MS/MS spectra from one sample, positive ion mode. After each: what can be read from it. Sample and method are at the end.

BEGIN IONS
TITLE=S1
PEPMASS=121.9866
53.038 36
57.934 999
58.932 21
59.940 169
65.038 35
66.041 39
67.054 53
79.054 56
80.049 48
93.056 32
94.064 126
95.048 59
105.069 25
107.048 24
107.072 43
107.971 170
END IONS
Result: No confident formula. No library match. Retention 12.1 min.

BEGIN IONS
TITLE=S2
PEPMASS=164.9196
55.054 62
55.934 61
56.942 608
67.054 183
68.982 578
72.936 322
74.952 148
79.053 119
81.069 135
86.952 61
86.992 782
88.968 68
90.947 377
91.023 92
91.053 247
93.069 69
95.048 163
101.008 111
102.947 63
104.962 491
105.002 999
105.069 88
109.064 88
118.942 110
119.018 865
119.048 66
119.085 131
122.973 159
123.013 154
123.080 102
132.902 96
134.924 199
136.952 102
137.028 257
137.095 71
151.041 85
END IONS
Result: No confident formula. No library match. Retention 12.1 min.

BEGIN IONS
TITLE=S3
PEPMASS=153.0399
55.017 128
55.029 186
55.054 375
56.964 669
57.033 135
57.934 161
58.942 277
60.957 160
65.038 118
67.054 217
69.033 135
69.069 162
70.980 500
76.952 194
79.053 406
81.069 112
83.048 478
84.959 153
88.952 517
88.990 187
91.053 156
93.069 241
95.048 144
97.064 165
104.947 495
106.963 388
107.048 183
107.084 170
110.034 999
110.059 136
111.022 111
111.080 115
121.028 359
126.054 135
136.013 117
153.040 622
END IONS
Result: C5H5N4O2+; most likely C5H4N4O2 as [M+H]+. No structure assigned. Much of the strong signal is not assigned to this ion. Retention 12.1 min.

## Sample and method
Instrument: Orbitrap Fusion Lumos
Sample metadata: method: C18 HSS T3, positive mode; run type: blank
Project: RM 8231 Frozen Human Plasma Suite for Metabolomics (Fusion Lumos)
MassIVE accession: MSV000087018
